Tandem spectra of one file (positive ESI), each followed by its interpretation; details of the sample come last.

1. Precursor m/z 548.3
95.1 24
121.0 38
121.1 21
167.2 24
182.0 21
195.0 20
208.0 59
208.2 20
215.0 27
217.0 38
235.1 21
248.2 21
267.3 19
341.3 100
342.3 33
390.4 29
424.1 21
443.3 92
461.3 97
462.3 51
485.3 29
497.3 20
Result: Ion formula probably C24H48NNaO9P+. Observed at 6.7 min.

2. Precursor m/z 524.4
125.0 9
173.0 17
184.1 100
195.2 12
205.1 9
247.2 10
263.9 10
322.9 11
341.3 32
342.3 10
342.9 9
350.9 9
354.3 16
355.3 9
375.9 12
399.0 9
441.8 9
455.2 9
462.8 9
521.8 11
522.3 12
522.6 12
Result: Ion formula probably C26H55NO7P+. Observed at 6.8 min.

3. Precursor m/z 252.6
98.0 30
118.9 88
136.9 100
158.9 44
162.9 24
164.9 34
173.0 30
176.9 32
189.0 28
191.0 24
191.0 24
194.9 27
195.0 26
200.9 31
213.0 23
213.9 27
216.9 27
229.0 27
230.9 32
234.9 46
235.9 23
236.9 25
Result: Reads as inorganic or metal-containing ion. Observed at 7.0 min.

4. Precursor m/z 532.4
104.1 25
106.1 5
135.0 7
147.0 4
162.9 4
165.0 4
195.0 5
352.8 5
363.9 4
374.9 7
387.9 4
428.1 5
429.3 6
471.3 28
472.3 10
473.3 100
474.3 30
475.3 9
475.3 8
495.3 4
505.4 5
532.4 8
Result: Ion formula probably C26H56NNaO6P+. Class: Glycerophospholipids. Observed at 7.1 min.

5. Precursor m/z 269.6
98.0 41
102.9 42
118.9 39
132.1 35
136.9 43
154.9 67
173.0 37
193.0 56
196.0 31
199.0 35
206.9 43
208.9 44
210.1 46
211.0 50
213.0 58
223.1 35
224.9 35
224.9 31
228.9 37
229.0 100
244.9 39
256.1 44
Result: Reads as inorganic or metal-containing ion. Observed at 6.8 min.

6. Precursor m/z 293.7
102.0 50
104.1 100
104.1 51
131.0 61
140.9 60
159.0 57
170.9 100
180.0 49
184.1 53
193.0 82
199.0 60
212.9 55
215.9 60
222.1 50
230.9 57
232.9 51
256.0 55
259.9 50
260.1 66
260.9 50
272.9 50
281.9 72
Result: Reads as inorganic or metal-containing ion. Observed at 6.6 min.

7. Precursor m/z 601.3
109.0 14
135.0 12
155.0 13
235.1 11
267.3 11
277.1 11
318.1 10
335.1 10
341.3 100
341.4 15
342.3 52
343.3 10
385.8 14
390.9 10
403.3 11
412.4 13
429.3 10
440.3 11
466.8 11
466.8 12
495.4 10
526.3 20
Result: Ion formula probably C27H54O12P+. Observed at 6.7 min.

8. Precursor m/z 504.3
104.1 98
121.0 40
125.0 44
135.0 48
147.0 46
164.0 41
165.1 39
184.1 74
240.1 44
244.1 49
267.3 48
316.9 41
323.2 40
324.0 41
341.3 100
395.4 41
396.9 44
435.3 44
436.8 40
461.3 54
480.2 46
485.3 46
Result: Ion formula probably C23H48NNaO7P+. A better scan would help confirm this. Observed at 6.7 min.

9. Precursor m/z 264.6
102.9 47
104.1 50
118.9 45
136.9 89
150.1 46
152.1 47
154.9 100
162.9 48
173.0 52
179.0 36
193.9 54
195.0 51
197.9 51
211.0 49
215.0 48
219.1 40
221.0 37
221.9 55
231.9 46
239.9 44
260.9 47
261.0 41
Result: Reads as inorganic or metal-containing ion. Observed at 6.7 min.

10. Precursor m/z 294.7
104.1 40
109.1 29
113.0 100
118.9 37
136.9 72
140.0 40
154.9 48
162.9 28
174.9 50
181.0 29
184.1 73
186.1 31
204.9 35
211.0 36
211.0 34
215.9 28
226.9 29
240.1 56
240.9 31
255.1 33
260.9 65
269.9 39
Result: Reads as inorganic or metal-containing ion. Observed at 7.0 min.

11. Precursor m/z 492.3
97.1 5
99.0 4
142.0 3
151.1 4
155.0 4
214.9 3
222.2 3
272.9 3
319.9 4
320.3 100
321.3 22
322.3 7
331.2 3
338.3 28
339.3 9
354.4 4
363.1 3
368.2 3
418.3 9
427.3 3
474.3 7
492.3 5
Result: Likely the lipid LPE O-20:2 (C25H50NO6P, [M+H]+). Observed at 7.0 min.

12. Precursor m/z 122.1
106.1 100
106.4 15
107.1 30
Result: Tentatively N,N-Dimethylaniline, CN(C)c1ccccc1 or a related isomer (C8H11N, [M+H]+). Class: Pyridines and derivatives. Observed at 7.2 min.
Chance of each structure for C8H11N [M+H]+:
N,N-Dimethylaniline, CN(C)c1ccccc1 (29%)
2,4,6-Trimethylpyridine, Cc1cc(C)nc(C)c1 (5%)
none of these (66%)

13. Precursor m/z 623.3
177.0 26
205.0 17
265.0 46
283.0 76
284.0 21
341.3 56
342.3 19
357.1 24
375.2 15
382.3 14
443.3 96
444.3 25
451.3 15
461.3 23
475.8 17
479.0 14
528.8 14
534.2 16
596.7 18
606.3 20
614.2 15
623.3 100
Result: Ion formula probably C27H53NaO12P+. This ion alone may not settle the call. Observed at 6.6 min.

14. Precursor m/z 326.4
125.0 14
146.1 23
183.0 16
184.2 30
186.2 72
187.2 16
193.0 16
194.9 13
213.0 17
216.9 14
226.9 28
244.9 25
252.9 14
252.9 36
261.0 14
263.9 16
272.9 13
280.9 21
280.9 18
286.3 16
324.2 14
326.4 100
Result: Ion formula probably C22H48N+. Observed at 7.0 min.

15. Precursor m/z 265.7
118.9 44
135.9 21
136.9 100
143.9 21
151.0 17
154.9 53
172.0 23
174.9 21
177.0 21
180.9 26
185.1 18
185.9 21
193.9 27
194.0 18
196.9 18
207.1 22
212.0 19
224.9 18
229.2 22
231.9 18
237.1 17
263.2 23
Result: Reads as inorganic or metal-containing ion. Observed at 7.0 min.

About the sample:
Organism or sample type: Homo sapiens
Instrument: maXis
Clinical group: cystic fibrosis
Extract: ethyl acetate then methanol
Method: Bruker maXis qTOF, positive mode, LC-MS/MS
Material: sputum
Project: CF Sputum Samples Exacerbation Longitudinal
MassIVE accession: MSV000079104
